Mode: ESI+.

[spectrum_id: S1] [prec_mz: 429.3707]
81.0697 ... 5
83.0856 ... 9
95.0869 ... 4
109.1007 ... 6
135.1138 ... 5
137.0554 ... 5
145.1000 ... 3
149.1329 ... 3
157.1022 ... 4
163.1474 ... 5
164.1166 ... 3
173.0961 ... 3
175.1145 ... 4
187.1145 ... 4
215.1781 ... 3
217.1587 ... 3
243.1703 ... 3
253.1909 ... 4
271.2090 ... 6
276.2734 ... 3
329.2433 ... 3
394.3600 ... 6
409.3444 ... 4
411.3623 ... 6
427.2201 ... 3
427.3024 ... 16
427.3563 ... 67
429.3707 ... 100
Ion formula C29H49O2+; adduct and structure open. Retention 11.7 min.

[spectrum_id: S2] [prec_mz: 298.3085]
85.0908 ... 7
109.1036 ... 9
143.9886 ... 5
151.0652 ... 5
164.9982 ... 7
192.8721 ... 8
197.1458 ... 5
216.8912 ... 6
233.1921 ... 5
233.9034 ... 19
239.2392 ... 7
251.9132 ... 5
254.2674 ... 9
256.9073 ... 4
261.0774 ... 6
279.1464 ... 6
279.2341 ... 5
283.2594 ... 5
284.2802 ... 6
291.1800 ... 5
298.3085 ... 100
Ion formula probably C19H40NO+. This scan alone may not settle the call. Retention 11.7 min.

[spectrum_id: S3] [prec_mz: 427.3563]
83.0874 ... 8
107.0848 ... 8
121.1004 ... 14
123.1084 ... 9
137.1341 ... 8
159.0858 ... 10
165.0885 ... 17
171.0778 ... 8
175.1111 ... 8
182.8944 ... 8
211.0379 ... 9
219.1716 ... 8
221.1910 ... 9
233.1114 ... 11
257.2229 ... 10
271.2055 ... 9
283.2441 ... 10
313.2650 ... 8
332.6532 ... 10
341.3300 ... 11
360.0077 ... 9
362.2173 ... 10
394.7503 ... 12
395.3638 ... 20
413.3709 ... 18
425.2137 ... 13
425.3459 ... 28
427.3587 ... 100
Small ions: 121.1004 C9H13+, 107.0848 C8H11+. No formula scored well. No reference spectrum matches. Retention 11.7 min.

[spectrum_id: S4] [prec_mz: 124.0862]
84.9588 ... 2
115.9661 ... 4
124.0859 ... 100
Ion formula probably C6H10N3+. Retention 12.0 min.

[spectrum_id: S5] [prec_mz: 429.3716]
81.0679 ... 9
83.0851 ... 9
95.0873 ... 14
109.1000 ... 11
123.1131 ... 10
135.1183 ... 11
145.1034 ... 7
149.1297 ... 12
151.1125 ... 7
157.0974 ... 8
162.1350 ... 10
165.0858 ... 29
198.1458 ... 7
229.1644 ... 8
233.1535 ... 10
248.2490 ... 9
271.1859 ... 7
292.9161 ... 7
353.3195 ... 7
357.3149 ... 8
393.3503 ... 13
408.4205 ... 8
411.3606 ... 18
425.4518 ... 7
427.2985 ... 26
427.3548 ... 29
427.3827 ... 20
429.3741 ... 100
Precursor loses H2O to 411.3606, 2 H2O to 393.3503. Small ions: 109.1000 C8H13+, 83.0851 C6H11+. No formula scored well. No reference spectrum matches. Retention 12.0 min.

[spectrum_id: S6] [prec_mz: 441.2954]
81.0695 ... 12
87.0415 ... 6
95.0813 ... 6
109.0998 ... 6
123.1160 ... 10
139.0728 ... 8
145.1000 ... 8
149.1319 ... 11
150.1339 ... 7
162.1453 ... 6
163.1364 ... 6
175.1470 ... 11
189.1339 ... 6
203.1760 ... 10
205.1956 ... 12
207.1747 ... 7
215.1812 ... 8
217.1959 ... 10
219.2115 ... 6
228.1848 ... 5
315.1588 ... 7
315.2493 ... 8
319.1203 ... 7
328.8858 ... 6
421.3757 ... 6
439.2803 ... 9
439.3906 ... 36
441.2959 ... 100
Ion formula probably C28H41O4+. This scan alone may not settle the call. Retention 12.0 min.

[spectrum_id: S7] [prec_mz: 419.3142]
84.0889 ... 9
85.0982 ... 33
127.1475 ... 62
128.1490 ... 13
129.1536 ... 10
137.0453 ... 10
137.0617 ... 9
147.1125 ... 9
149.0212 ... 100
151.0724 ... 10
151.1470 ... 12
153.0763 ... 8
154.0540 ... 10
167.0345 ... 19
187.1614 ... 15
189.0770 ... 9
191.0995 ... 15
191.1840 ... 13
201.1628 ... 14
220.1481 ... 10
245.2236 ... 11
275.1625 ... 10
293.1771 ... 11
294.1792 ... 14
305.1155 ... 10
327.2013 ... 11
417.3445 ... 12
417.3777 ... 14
Ion formula C26H43O4+; adduct and structure open. Much of the strong signal is not assigned to this ion. Retention 12.1 min.

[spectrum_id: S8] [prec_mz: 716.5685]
87.0435 ... 5 C4H7O2+
109.1003 ... 5 C8H13+
151.1479 ... 6 C11H19+
175.1325 ... 5 C9H19O3+
184.0744 ... 13 C12H10NO+
252.2699 ... 6
253.2780 ... 5
258.1605 ... 6
264.2307 ... 5 C17H30NO+
264.2676 ... 100 C18H34N+
265.2718 ... 19
282.2778 ... 18 C18H36NO+
299.2619 ... 5
306.2787 ... 18 C20H36NO+
339.2873 ... 5 C21H39O3+
506.4944 ... 7
518.4942 ... 22
536.5114 ... 28
537.5120 ... 5
554.5187 ... 5
578.5245 ... 6
698.5568 ... 30 C40H76NO8+
699.5129 ... 6
699.5609 ... 12
713.4468 ... 5
713.4937 ... 5
714.4255 ... 5
714.5071 ... 8
A weak lead: HexCer 34:1;O3, C40H77NO9, [M+H]+. (p = 0.55). Retention 12.2 min.

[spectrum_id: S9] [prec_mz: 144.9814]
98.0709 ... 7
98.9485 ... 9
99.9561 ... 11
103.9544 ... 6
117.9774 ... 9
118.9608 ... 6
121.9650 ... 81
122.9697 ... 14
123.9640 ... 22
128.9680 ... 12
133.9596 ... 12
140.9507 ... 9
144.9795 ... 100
Reads as inorganic or metal-containing ion. (p = 0.80). Retention 12.3 min.

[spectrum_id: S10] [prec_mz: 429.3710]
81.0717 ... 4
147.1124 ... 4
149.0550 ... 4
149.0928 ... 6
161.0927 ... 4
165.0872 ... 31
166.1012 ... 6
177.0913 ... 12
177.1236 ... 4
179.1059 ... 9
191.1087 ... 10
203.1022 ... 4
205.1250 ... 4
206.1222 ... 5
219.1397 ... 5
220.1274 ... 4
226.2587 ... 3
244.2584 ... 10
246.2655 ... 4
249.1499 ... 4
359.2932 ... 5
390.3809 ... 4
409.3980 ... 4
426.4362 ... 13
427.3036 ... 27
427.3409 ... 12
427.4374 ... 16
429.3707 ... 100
Ion formula probably C29H49O2+. Retention 12.5 min.

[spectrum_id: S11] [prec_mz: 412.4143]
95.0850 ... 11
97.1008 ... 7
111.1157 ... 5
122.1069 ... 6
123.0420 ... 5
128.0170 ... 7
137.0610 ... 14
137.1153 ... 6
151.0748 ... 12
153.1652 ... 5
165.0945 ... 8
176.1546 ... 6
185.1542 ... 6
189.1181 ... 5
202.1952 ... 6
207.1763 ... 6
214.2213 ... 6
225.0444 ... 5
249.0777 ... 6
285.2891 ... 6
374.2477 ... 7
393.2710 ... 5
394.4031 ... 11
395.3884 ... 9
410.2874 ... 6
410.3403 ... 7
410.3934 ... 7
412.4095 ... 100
Precursor loses NH3 to 395.3884, H2O to 394.4031. Small ions: 111.1157 C8H15+, 97.1008 C7H13+, 95.0850 C7H11+. No formula scored well. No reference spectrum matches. Retention 12.6 min.

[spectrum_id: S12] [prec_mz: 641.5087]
106.0504 ... 17 C3H8NO3+
116.0342 ... 7 C4H6NO3+
135.1156 ... 6 C10H15+
145.0601 ... 32 C5H9N2O3+
163.0708 ... 12 C5H11N2O4+
219.2058 ... 6 C11H27N2O2+
237.2193 ... 74 C16H29O+
238.2229 ... 18
266.2452 ... 28 C17H32NO+
267.2494 ... 11
280.2602 ... 8
294.2405 ... 100 C18H32NO2+
295.2454 ... 24
312.2536 ... 19 C18H34NO3+
319.2277 ... 12 C23H29N+•
330.2622 ... 23 C18H36NO4+
359.2187 ... 8
381.2757 ... 19
399.2846 ... 39 C21H39N2O5+
417.2993 ... 10
536.4632 ... 13 C33H62NO4+
537.4672 ... 6
623.4530 ... 7
623.4990 ... 36 C36H67N2O6+
624.5074 ... 12 C36H68N2O6+•
638.4739 ... 6
639.4676 ... 8
641.5135 ... 48 C36H69N2O7+ precursor
Ion C36H69N2O7+, likely [M+H]+ of C36H68N2O7; structure open. (p = 0.98). Retention 12.7 min.
Ranked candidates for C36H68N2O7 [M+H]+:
  Topostin D (D640), CCCCCCCCCCCCCC(CC(=O)NCC(=O)NC(CO)C(=O)O)OC(=O)CCCCCCCCCCCC(C)C, p=0.14
  CC(C)CCCCCCCCCCCC(=O)OC(CCCCCCCCCCC(C)C)CC(=O)NCC(=O)NC(CO)C(=O)O, p=0.14
  NAGlySer 15:0/16:0, CCCCCCCCCCCCCCC(=O)OC(CCCCCCCC)CCCCCCC(=O)NCC(=O)NC(CO)C(=O)O, p=0.04
  not listed, p=0.68

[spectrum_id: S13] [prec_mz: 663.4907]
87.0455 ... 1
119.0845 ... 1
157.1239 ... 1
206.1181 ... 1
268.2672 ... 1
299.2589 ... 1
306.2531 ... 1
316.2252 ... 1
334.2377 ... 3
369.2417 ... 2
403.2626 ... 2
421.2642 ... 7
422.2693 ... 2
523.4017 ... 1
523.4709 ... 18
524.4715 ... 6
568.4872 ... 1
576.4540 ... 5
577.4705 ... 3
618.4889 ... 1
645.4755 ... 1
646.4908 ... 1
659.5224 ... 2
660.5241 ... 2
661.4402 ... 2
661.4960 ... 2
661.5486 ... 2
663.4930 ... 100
Ion formula probably C36H72O8P+. This scan alone may not settle the call. Retention 12.7 min.

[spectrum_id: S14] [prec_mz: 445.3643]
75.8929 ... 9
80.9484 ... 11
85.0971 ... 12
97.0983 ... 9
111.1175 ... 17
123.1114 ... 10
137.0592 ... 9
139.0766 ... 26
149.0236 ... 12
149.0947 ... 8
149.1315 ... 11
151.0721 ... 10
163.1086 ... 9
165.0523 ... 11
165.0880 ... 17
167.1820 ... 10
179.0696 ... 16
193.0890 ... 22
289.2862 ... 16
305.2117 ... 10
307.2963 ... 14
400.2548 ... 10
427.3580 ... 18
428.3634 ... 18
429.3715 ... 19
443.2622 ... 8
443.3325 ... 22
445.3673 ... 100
Ion formula C29H49O3+; adduct and structure open. This scan alone may not settle the call. Retention 12.7 min.

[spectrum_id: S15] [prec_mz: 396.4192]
81.0702 ... 1 C6H9+
93.0691 ... 1 C7H9+
135.1149 ... 2
145.1016 ... 1
146.1015 ... 2
147.1158 ... 2
157.1006 ... 2
159.0139 ... 1
161.1280 ... 2
164.1466 ... 2
165.1661 ... 2
179.1463 ... 1
186.1886 ... 1
189.0185 ... 2
195.1285 ... 2
202.0691 ... 1
214.2166 ... 18 C13H28NO+
215.2192 ... 3
241.1998 ... 2
277.0211 ... 2
321.2642 ... 1
330.1303 ... 1
331.1740 ... 1
337.1156 ... 2
352.8376 ... 1
354.2864 ... 2
394.3752 ... 1
396.4196 ... 100 C26H54NO+ precursor
Likely N-tridecyltridecanamide, CCCCCCCCCCCCCNC(=O)CCCCCCCCCCCC or a close isomer (C26H53NO, [M+H]+). (p = 0.71). Retention 12.8 min.
Ranked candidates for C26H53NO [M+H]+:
  N-tridecyltridecanamide, CCCCCCCCCCCCCNC(=O)CCCCCCCCCCCC, p=0.71
  not listed, p=0.29

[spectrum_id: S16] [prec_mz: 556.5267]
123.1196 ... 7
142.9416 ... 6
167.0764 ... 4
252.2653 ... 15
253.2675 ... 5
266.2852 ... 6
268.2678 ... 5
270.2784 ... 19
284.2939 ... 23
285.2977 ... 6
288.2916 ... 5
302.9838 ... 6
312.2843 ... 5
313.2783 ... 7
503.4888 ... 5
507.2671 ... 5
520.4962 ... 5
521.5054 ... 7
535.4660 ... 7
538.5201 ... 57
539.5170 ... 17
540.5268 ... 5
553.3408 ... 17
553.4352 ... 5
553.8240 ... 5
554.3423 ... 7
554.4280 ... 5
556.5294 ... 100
A weak lead: Cer 34:0;O3, C34H69NO4, [M+H]+. Retention 12.8 min.

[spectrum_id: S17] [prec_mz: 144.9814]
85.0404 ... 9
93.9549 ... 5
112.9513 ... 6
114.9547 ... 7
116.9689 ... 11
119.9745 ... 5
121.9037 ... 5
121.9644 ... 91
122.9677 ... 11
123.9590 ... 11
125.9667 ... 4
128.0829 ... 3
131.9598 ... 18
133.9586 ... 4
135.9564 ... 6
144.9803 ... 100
Reads as inorganic or metal-containing ion. (p = 0.80). Retention 12.9 min.

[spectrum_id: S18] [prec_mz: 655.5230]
87.0428 ... 8 C4H7O2+
95.0843 ... 7 C7H11+
106.0487 ... 11 C3H8NO3+
116.0329 ... 10 C4H6NO3+
121.1011 ... 12 C9H13+
135.1171 ... 10 C10H15+
145.0578 ... 28
163.0702 ... 8 C5H11N2O4+
233.2248 ... 21 C17H29+
251.2371 ... 24 C17H31O+
280.2624 ... 40 C18H34NO+
281.2658 ... 12
308.2581 ... 100 C19H34NO2+
309.2579 ... 18 C23H33+
326.2683 ... 13 C19H36NO3+
327.2739 ... 16
357.2807 ... 14
395.2906 ... 19 C22H39N2O4+
413.2967 ... 28 C22H41N2O5+
414.3014 ... 18
551.4911 ... 14
637.5114 ... 42 C37H69N2O6+
638.5215 ... 14 C37H70N2O6+•
639.5256 ... 8
652.4942 ... 19
652.5324 ... 17
653.4885 ... 21
655.5231 ... 88 C37H71N2O7+ precursor
Ion C37H71N2O7+, likely [M+H]+ of C37H70N2O7; structure open. (p = 0.95). Retention 12.9 min.
Ranked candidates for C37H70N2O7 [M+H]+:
  CC(C)CCCCCCCCCCCC(=O)OC(CCCCCCCCCCCC(C)C)CC(=O)NCC(=O)NC(CO)C(=O)O, p=0.30
  NAGlySer 15:0/17:0, CCCCCCCCCCCCCCC(=O)OC(CCCCCCCC)CCCCCCCC(=O)NCC(=O)NC(CO)C(=O)O, p=0.05
  not listed, p=0.65

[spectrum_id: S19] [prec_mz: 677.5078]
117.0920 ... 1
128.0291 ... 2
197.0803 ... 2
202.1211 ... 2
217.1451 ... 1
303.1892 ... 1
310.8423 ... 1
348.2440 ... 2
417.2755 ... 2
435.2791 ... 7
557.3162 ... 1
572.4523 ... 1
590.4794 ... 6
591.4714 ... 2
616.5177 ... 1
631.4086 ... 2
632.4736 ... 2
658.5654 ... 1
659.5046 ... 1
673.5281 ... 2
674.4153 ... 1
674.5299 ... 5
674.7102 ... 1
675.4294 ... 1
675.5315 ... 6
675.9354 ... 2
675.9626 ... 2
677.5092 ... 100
Ion formula C37H70N2NaO7+; adduct and structure open. This ion alone may not settle the call. Retention 13.0 min.

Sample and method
Organism: Mus musculus
Acquired on: maXis
Material: feces
Dataset: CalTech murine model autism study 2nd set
